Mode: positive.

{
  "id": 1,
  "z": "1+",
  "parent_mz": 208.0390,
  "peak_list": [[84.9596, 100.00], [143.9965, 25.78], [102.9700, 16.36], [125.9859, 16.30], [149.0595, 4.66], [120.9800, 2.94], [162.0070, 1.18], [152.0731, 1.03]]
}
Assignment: Reads as calcium adduct ion (CaC7H10N3O2+). RT = 314 s

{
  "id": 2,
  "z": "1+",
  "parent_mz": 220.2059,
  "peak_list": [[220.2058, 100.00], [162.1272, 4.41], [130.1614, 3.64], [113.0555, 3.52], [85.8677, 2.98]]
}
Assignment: The ion is C15H26N+. RT = 589 s

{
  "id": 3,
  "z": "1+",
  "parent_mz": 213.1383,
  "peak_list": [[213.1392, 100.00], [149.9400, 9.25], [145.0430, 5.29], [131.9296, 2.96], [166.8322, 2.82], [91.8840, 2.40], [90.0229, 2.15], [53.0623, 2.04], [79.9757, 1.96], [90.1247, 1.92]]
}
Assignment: Likely inorganic or metal-containing ion. A better scan would help confirm this. RT = 705 s

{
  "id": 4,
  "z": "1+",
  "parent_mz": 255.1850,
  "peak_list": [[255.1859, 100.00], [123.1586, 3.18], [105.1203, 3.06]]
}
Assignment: Best ion formula, uncertain: C17H23N2+. A better scan would help confirm this. RT = 705 s

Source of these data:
Mass spectrometer: Q Exactive
Method: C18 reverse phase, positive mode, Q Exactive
Run type: blank
Title: CMI - SEED - Cecum Metabolomics
Keywords: rat, cecum, SEED, CMI
